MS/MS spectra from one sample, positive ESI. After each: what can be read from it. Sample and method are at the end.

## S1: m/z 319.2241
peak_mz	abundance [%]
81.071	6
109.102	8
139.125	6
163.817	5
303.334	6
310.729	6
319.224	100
Composition C18H32NaO3+; not identified further. This ion alone may not settle the call. Retention 10.3 min.

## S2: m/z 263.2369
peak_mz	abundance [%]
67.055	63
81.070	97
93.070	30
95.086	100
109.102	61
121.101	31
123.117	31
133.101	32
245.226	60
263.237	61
Composition C18H31O+; not identified further. Likely class: Fatty Acyls. Retention 10.4 min.
Assigned peaks: 263.237 = C18H31O+ precursor; 245.226 = C18H29+ loss of H2O; 133.101 = C10H13+; 123.117 = C9H15+; 121.101 = C9H13+; 109.102 = C8H13+; 95.086 = C7H11+; 93.070 = C7H9+; 81.070 = C6H9+; 67.055 = C5H7+

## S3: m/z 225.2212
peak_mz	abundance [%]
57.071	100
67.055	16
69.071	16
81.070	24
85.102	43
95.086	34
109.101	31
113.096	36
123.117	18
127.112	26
Composition C15H29O+; not identified further. Likely class: Fatty Acyls. Retention 10.4 min.
Ranked candidates for C15H30O2 [M+H-H2O]+: Pentadecanoic acid, CCCCCCCCCCCCCCC(=O)O (0.30); 2-hydroxypentadecan-4-one, CCCCCCCCCCCC(=O)CC(C)O (0.17); 1-hydroxypentadecan-3-one, CCCCCCCCCCCCC(=O)CCO (0.06); 1-hydroxypentadecan-4-one, CCCCCCCCCCCC(=O)CCCO (0.05); something else (0.42)
Assigned peaks: 127.112 = C8H15O+ loss of C7H14; 123.117 = C9H15+; 113.096 = C7H13O+; 109.101 = C8H13+; 95.086 = C7H11+; 85.102 = C6H13+; 81.070 = C6H9+; 69.071 = C5H9+; 67.055 = C5H7+; 57.071 = C4H9+

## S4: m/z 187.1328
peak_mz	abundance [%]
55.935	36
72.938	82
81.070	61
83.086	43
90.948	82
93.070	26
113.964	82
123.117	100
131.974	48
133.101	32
Composition C10H19O3+; not identified further. Some main peaks are unassigned, so the spectrum may be mixed. Retention 10.5 min.

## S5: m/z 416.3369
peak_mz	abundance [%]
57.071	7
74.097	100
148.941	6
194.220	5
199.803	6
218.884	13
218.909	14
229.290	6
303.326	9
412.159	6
Ion formula probably C23H46NO5+. Retention 10.5 min.
Assigned peaks: 74.097 = C4H12N+; 57.071 = C4H9+

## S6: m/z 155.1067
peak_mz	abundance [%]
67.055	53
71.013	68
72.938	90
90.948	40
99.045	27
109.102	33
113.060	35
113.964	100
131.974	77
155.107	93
C9H15O2+; most likely C9H14O2 as [M+H]+. No structure assigned. Retention 10.6 min.
Assigned peaks: 155.107 = C9H15O2+ precursor; 113.060 = C6H9O2+ loss of C3H6; 109.102 = C8H13+ loss of CH2O2; 99.045 = C5H7O2+ loss of C4H8; 71.013 = C3H3O2+ loss of C6H12; 67.055 = C5H7+ loss of C4H8O2

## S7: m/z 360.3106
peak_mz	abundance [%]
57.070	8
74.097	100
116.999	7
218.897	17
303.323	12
Ion formula probably C20H42NO4+. Retention 10.7 min.
Assigned peaks: 74.097 = C4H12N+; 57.070 = C4H9+

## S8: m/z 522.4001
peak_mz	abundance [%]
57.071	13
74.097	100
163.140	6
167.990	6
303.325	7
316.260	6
Small ions: 74.097 C4H12N+. Ranked ion formulas (unconfirmed): C27H56NO8+, score 0.32. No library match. Retention 10.7 min.

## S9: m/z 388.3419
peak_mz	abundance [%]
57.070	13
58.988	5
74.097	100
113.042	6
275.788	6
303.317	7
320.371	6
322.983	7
Ion formula probably C22H46NO4+. This ion alone may not settle the call. Retention 10.7 min.
Assigned peaks: 74.097 = C4H12N+; 57.070 = C4H9+

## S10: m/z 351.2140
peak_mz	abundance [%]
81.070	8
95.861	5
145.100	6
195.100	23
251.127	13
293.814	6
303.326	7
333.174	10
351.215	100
Ion formula probably C18H32NaO5+. This ion alone may not settle the call. Retention 10.7 min.
Assigned peaks: 351.215 = C18H32NaO5+ precursor; 251.127 = C12H20NaO4+; 195.100 = C9H16NaO3+; 81.070 = C6H9+

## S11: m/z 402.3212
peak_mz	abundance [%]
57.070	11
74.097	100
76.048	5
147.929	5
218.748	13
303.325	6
Ion formula probably C22H44NO5+. Retention 10.8 min.
Assigned peaks: 74.097 = C4H12N+; 57.070 = C4H9+

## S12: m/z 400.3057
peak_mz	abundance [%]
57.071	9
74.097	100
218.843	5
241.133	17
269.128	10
Ion formula probably C22H42NO5+. This ion alone may not settle the call. Retention 10.8 min.
Assigned peaks: 74.097 = C4H12N+; 57.071 = C4H9+

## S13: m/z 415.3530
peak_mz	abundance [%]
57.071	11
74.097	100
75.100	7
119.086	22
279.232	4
Ranked ion formulas (unconfirmed): C23H47N2O4+, score 0.66. The first would be C23H46N2O4 as [M+H]+. Assuming C23H47N2O4+: main product ions: 119.086 C9H11+, 74.097 C4H12N+, 57.071 C4H9+. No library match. Retention 10.8 min.

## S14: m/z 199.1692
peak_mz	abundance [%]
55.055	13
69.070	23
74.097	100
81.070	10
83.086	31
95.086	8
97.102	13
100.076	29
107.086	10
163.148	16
C12H23O2+; most likely C12H22O2 as [M+H]+. No structure assigned. Retention 10.9 min.

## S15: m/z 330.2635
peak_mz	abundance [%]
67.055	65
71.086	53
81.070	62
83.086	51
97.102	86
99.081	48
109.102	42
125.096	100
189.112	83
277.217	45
C18H36NO4+; most likely C18H32O4 as [M+NH4]+. No structure assigned. Retention 11.0 min.
Assigned peaks: 277.217 = C18H29O2+ loss of 2 H2O + NH3; 189.112 = C9H17O4+; 125.096 = C8H13O+; 109.102 = C8H13+; 99.081 = C6H11O+; 97.102 = C7H13+; 83.086 = C6H11+; 81.070 = C6H9+; 71.086 = C5H11+; 67.055 = C5H7+

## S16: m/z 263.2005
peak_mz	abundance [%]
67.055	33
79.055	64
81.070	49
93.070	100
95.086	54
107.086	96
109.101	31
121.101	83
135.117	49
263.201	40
A weak lead: FA 17:3;O, C17H28O3, [M+H-H2O]+. Retention 11.1 min.
Assigned peaks: 263.201 = C17H27O2+ precursor; 135.117 = C10H15+; 121.101 = C9H13+; 109.101 = C8H13+; 107.086 = C8H11+; 95.086 = C7H11+; 93.070 = C7H9+; 81.070 = C6H9+; 79.055 = C6H7+; 67.055 = C5H7+

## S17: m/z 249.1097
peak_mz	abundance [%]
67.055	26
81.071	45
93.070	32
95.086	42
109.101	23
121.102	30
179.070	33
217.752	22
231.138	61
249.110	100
C12H18NaO4+; most likely C12H18O4 as [M+Na]+. No structure assigned. A better scan would help confirm this. Retention 11.2 min.
Assigned peaks: 249.110 = C12H18NaO4+ precursor; 179.070 = C10H11O3+ loss of C2H7NaO; 121.102 = C9H13+; 109.101 = C8H13+; 95.086 = C7H11+; 93.070 = C7H9+; 81.071 = C6H9+; 67.055 = C5H7+

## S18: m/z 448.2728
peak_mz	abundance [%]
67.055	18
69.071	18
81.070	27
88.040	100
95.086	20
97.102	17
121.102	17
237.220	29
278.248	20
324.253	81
Small ions: 121.102 C9H13+, 97.102 C7H13+, 95.086 C7H11+, 88.040 C3H6NO2+, 81.070 C6H9+. No formula scored well. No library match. Retention 11.2 min.

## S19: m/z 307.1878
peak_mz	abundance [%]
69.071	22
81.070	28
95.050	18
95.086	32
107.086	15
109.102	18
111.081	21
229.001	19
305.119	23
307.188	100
Small ions: 111.081 C7H11O+, 109.102 C8H13+, 107.086 C8H11+, 95.086 C7H11+, 95.050 C6H7O+, 81.070 C6H9+. No formula scored well. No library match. Retention 11.2 min.

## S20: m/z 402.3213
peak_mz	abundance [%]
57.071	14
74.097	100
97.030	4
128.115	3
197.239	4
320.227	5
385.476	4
Ion formula probably C22H44NO5+. Retention 11.3 min.
Assigned peaks: 74.097 = C4H12N+; 57.071 = C4H9+

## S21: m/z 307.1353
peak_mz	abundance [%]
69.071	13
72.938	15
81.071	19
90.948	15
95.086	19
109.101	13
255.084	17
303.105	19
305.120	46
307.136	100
Small ions: 109.101 C8H13+, 95.086 C7H11+, 81.071 C6H9+. No formula scored well. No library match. Retention 11.3 min.

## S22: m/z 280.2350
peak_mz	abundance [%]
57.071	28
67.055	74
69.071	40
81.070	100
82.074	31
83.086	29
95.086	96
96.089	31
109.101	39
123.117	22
Composition C18H31O2+; not identified further. Likely class: Fatty Acyls. What was isolated is the M+1 isotope of that ion. Retention 11.4 min.

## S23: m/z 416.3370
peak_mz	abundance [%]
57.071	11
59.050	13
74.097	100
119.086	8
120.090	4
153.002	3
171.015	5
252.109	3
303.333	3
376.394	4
Ion formula probably C23H46NO5+. Retention 11.4 min.
Assigned peaks: 119.086 = C9H11+; 74.097 = C4H12N+; 59.050 = C3H7O+; 57.071 = C4H9+

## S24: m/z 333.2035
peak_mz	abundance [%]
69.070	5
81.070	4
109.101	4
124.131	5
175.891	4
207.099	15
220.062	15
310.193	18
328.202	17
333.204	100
Composition C18H30NaO4+; not identified further. This ion alone may not settle the call. Retention 11.5 min.

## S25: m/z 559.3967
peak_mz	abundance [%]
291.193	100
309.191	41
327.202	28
A weak lead: FA 16:2;O, C16H28O3, [2M+Na]+. This ion alone may not settle the call. Retention 11.5 min.
Assigned peaks: 291.193 = C16H28NaO3+

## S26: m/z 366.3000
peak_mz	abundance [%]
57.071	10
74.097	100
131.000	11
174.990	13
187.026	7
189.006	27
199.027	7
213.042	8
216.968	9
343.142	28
Ion formula probably C22H40NO3+. Retention 11.5 min.
Assigned peaks: 74.097 = C4H12N+; 57.071 = C4H9+

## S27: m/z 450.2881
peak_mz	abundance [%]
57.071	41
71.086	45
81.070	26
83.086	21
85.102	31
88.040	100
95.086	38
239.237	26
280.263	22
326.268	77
C22H44NO6S+; most likely C22H43NO6S as [M+H]+. No structure assigned. Likely class: Carboxylic acids and derivatives. Retention 11.5 min.
Assigned peaks: 239.237 = C16H31O+; 95.086 = C7H11+; 88.040 = C3H6NO2+; 85.102 = C6H13+; 83.086 = C6H11+; 81.070 = C6H9+; 71.086 = C5H11+; 57.071 = C4H9+

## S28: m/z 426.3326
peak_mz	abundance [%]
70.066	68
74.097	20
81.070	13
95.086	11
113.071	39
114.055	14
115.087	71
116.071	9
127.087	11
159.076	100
Probably FA 17:1 amide of citrulline, C23H43N3O4, as [M+H]+. Retention 11.6 min.
Assigned peaks: 159.076 = C6H11N2O3+; 127.087 = C6H11N2O+; 116.071 = C5H10NO2+; 115.087 = C5H11N2O+; 114.055 = C5H8NO2+; 113.071 = C5H9N2O+; 95.086 = C7H11+; 81.070 = C6H9+; 74.097 = C4H12N+; 70.066 = C4H8N+

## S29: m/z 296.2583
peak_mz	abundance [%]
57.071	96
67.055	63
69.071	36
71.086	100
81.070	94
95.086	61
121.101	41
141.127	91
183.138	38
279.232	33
C18H34NO2+; most likely C18H30O2 as [M+NH4]+. No structure assigned. Retention 11.6 min.
Assigned peaks: 279.232 = C18H31O2+ loss of NH3; 183.138 = C11H19O2+; 141.127 = C9H17O+; 121.101 = C9H13+; 95.086 = C7H11+; 81.070 = C6H9+; 71.086 = C5H11+; 69.071 = C5H9+; 67.055 = C5H7+; 57.071 = C4H9+

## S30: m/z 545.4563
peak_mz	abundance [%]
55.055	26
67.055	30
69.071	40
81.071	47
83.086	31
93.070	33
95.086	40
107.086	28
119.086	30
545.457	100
Ion formula probably C35H61O4+. Retention 11.6 min.
Assigned peaks: 545.457 = C35H61O4+ precursor; 119.086 = C9H11+; 107.086 = C8H11+; 95.086 = C7H11+; 93.070 = C7H9+; 83.086 = C6H11+; 81.071 = C6H9+; 69.071 = C5H9+; 67.055 = C5H7+; 55.055 = C4H7+

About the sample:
Organism or sample type: Leptolyngbya boryana PCC 6306
Instrument: Q Exactive HF
Study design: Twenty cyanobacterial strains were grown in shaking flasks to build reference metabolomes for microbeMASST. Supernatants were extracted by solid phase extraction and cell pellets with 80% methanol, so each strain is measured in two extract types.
This injection: setting: shaking flask culture; extract: solid phase extraction; material: culture supernatant
Project: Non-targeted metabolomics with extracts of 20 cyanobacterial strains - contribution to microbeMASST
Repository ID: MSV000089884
